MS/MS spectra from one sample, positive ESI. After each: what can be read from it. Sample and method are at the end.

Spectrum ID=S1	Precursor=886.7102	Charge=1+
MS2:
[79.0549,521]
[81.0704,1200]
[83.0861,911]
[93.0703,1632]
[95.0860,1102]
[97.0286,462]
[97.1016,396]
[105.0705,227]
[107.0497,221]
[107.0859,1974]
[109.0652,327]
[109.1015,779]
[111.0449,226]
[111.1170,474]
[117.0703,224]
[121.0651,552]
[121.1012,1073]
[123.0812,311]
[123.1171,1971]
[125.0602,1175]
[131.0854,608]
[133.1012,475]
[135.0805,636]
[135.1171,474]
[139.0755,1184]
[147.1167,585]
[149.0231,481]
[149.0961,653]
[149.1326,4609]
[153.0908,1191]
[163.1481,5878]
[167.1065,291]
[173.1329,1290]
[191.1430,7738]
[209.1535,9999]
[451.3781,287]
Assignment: Small ions: 173.1329 C13H17+, 163.1481 C12H19+, 149.1326 C11H17+, 149.0961 C10H13O+, 147.1167 C11H15+, 135.0805 C9H11O+, 131.0854 C10H11+, 125.0602 C7H9O2+, 123.1171 C9H15+, 121.1012 C9H13+, 121.0651 C8H9O+, 109.1015 C8H13+, 107.0859 C8H11+, 95.0860 C7H11+, 93.0703 C7H9+, 83.0861 C6H11+, 81.0704 C6H9+, 79.0549 C6H7+. tR 8.5 min.

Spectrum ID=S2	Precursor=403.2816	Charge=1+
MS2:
[80.9486,541]
[81.0704,623] C6H9+
[83.0498,490] C5H7O+
[89.0601,498]
[95.0858,754] C7H11+
[97.1018,331] C7H13+
[100.8760,292]
[109.1018,465] C8H13+
[111.0447,2206] C6H7O2+
[121.1017,384] C9H13+
[127.1423,367]
[133.0259,2676] C6H6NaO2+
[267.2310,1942] C17H31O2+
[268.2350,5815]
[293.2454,1516] C17H34NaO2+
[302.1792,625]
[304.1938,352]
[348.4228,374]
[358.1732,327]
[403.2813,9999] C23H40NaO4+ precursor
Assignment: Likely formula C23H40O4 ([M+Na]+, ion C23H40NaO4+). Likely class: Fatty Acyls. This scan alone may not settle the call. tR 7.7 min.
Possible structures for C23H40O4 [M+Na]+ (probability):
- CCCCCCCCCCCCCCCCC(=O)OCc1ccc(CO)o1 (in silico) (0.12)
- none of these (0.88)

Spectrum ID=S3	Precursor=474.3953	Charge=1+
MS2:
[81.0705,449] C6H9+
[95.0860,1208] C7H11+
[107.0859,382]
[109.1014,829] C8H13+
[119.0857,407] C9H11+
[123.1169,424] C9H15+
[133.1012,458] C10H13+
[147.1169,576] C11H15+
[161.1325,1009] C12H17+
[203.1794,9999] C15H23+
[209.1536,839] C13H21O2+
[227.1645,263]
Assignment: Likely formula C30H48O3 ([M+NH4]+, ion C30H52NO3+). tR 7.9 min.

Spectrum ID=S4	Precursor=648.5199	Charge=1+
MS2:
[89.0604,305]
[95.0862,299]
[107.0855,219]
[109.1018,296]
[131.0856,212]
[135.1176,237]
[145.1013,412] C11H13+
[157.1010,299]
[171.1164,220]
[175.1117,246]
[183.1170,276]
[185.1333,289]
[197.1320,417] C15H17+
[199.1476,371]
[209.1326,424] C16H17+
[211.1487,439] C16H19+
[223.1492,327]
[225.1267,397]
[225.1656,251]
[227.1432,244]
[235.1470,307]
[241.1598,280]
[245.1535,366]
[253.1577,423] C18H21O+
[271.1693,492] C18H23O2+
[293.2264,273]
[307.1567,917]
[311.1976,344]
[317.2259,1160] C24H29+
[325.2516,456] C23H33O+
[335.2369,4292] C24H31O+
[353.2471,9999] C24H33O2+
[355.2651,363]
[371.2579,3835]
[383.1909,220]
[595.4696,790] C39H63O4+
Assignment: Best ion formula, uncertain: C39H70NO6+. tR 7.9 min.

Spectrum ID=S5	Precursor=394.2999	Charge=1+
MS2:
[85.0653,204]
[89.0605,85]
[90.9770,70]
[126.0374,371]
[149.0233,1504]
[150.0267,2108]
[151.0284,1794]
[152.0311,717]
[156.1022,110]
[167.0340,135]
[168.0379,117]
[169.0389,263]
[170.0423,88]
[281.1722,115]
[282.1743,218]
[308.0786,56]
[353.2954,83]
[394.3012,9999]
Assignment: Small ions: 156.1022 C8H14NO2+, 85.0653 C5H9O+. tR 7.8 min.

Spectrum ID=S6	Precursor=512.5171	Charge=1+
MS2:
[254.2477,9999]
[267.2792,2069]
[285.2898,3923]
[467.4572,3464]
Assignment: Ranked ion formulas (unconfirmed): C31H66N3O2+ (score 0.10, explains 96%). tR 8.5 min.

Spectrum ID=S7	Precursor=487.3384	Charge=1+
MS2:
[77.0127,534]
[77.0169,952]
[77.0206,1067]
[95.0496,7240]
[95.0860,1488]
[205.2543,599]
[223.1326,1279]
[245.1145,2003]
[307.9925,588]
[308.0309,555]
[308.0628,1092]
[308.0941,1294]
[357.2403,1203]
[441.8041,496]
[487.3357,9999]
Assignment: Small ions: 95.0860 C7H11+, 95.0496 C6H7O+. tR 8.8 min.

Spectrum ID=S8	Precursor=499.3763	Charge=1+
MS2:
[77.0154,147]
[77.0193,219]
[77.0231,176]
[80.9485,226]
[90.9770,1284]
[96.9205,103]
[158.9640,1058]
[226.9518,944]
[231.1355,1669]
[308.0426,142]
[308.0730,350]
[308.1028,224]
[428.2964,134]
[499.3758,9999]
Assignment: The ion is C30H52NaO4+. Another ion of the same compound would help confirm this. tR 8.9 min.

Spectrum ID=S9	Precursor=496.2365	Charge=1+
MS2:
[83.0497,1694] C5H7O+
[95.0860,358]
[168.0654,427] C8H10NO3+
[182.0811,3593] C9H12NO3+
[183.0889,352]
[208.0967,734] C11H14NO3+
[222.1124,282]
[224.1279,227]
[302.1745,670] C18H24NO3+
[332.2218,1025] C20H30NO3+
[414.2635,9999] C25H36NO4+
[496.2355,304] C25H38NO7S+ precursor
Assignment: Likely formula C25H37NO7S ([M+H]+, ion C25H38NO7S+). Likely class: Prenol lipids. tR 9.1 min.

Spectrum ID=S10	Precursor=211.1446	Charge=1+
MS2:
[80.9484,65]
[86.0969,2602] C5H12N+
[95.0856,62]
[98.0604,754] C5H8NO+
[105.0699,55]
[109.0652,52]
[109.1015,94]
[114.0917,414] C6H12NO+
[127.0867,134] C6H11N2O+
[138.1277,652] C9H16N+
[151.0753,340] C9H11O2+
[154.0735,118]
[155.1543,302] C9H19N2+
[165.1277,126]
[166.1228,141] C10H16NO+
[167.1541,85]
[183.1492,1313] C10H19N2O+
[193.1224,1128]
[194.1176,157] C11H16NO2+
[211.1443,9999] C11H19N2O2+ precursor
Assignment: [M+H]+ of C11H18N2O2; a weak lead is Cyclo(proline-leucine), CC(C)CC1NC(=O)C2CCCN2C1=O or something close to it. Likely class: Carboxylic acids and derivatives. tR 10.4 min.
Possible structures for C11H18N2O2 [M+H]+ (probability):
- Cyclo(proline-leucine), CC(C)CC1NC(=O)C2CCCN2C1=O (0.19)
- CCCCC1NC(=O)C2CCCN2C1=O (0.06)
- none of these (0.75)

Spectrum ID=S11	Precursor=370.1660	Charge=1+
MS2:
[81.0704,670] C6H9+
[93.0703,230]
[95.0859,1706] C7H11+
[107.0859,403] C8H11+
[109.1016,1495] C8H13+
[119.0855,481] C9H11+
[121.1012,323]
[123.1169,550] C9H15+
[133.1013,931] C10H13+
[147.1169,1032] C11H15+
[161.1324,1517] C12H17+
[167.9936,3945] C7H6NS2+
[175.1484,227]
[203.1794,9999] C15H23+
Assignment: Best ion formula, uncertain: C22H28NS2+. tR 8.8 min.

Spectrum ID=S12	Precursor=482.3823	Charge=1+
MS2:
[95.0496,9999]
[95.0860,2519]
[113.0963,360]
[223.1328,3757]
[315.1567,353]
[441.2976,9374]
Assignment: Small ions: 95.0860 C7H11+, 95.0496 C6H7O+. tR 8.8 min.

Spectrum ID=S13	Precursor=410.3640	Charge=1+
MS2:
[81.0704,475] C6H9+
[95.0860,1144] C7H11+
[107.0859,358]
[109.1015,756] C8H13+
[111.0443,209]
[119.0857,278]
[123.1169,346]
[133.1013,507] C10H13+
[147.1168,508] C11H15+
[161.1324,1027] C12H17+
[203.1794,9999] C15H23+
[301.1749,1149]
Assignment: The ion is C25H48NO3+. Likely class: Fatty Acyls. This scan alone may not settle the call. tR 7.7 min.

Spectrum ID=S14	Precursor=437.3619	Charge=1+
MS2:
[79.0549,1299] C6H7+
[81.0705,2624] C6H9+
[83.0859,1769] C6H11+
[85.1017,7133] C6H13+
[86.1050,1908]
[91.0546,453] C7H7+
[93.0703,2824] C7H9+
[95.0495,543] C6H7O+
[95.0860,2037] C7H11+
[97.0288,829] C5H5O2+
[97.1018,798] C7H13+
[107.0497,584] C7H7O+
[107.0858,3537] C8H11+
[109.1014,1245] C8H13+
[111.1170,418] C8H15+
[121.0653,943] C8H9O+
[121.1012,1889] C9H13+
[123.1170,3613] C9H15+
[125.0600,1564] C7H9O2+
[127.1482,712] C9H19+
[131.0855,1076] C10H11+
[133.1010,547] C10H13+
[135.0806,1122] C9H11O+
[135.1170,683] C10H15+
[139.0751,1462] C8H11O2+
[147.1162,961] C11H15+
[149.0233,9999]
[149.0960,1066] C10H13O+
[149.1325,4697] C11H17+
[150.0267,3857]
[153.0903,1058] C9H13O2+
[163.1480,8485] C12H19+
[167.0340,853]
[173.1325,2214] C13H17+
[191.1430,8002] C13H19O+
[209.1533,3564] C13H21O2+
Assignment: Best ion formula, uncertain: C27H49O4+. tR 8.1 min.

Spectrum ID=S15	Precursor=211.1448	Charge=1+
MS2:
[80.9485,128]
[86.0970,2561] C5H12N+
[95.0862,80]
[98.0604,655] C5H8NO+
[105.0704,77]
[109.1017,78]
[114.0916,382] C6H12NO+
[123.0805,65]
[127.0870,114] C6H11N2O+
[138.1276,591] C9H16N+
[151.0755,313] C9H11O2+
[154.0739,107]
[155.1541,304] C9H19N2+
[165.1274,83]
[166.1228,112] C10H16NO+
[175.1481,52]
[183.1491,1150] C10H19N2O+
[193.1221,965]
[194.1170,164] C11H16NO2+
[211.1444,9999] C11H19N2O2+ precursor
Assignment: [M+H]+ of C11H18N2O2; a weak lead is Cyclo(proline-leucine), CC(C)CC1NC(=O)C2CCCN2C1=O or something close to it. Likely class: Carboxylic acids and derivatives. tR 11.7 min.
Possible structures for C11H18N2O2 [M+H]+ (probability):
- Cyclo(proline-leucine), CC(C)CC1NC(=O)C2CCCN2C1=O (0.19)
- CCCCC1NC(=O)C2CCCN2C1=O (0.06)
- none of these (0.75)

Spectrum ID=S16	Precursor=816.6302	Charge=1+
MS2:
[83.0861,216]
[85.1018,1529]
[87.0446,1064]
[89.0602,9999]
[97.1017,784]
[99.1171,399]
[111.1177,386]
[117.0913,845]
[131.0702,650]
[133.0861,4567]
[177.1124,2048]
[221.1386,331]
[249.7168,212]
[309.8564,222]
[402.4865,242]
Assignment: Small ions: 133.0861 C6H13O3+, 131.0702 C6H11O3+, 117.0913 C6H13O2+, 97.1017 C7H13+, 89.0602 C4H9O2+, 87.0446 C4H7O2+, 85.1018 C6H13+. Possible markers: 133.0861 (polyethylene glycol unit), 89.0602 (polyethylene glycol unit). tR 8.3 min.

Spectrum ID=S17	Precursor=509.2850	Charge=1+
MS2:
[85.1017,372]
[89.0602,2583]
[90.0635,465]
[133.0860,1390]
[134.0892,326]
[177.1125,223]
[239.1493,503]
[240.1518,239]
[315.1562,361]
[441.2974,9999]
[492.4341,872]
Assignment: Ranked ion formulas (unconfirmed): C26H41N2O8+ (score 0.40, explains 78%). Small ions: 133.0860 C6H13O3+, 89.0602 C4H9O2+. Possible markers: 89.0602 (polyethylene glycol unit). tR 8.4 min.

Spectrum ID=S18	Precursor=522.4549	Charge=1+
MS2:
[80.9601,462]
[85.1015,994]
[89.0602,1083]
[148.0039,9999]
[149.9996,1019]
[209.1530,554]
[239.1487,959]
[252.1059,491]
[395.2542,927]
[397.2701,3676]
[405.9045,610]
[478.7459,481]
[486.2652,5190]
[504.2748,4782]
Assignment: Small ions: 89.0602 C4H9O2+, 85.1015 C6H13+. tR 8.8 min.

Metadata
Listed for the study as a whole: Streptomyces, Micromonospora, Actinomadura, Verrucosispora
MS platform: Q Exactive
Preparation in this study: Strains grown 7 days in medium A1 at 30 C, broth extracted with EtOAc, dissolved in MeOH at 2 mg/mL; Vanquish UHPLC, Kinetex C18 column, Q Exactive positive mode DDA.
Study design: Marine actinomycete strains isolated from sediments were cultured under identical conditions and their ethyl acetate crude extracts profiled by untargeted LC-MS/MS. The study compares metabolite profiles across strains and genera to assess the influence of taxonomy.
Sample: medium: medium A1; extract: ethyl acetate; method: Q Exactive, C18, positive mode; time: 7 days; material: bacterial culture crude extract; strain: PTE-049
Project: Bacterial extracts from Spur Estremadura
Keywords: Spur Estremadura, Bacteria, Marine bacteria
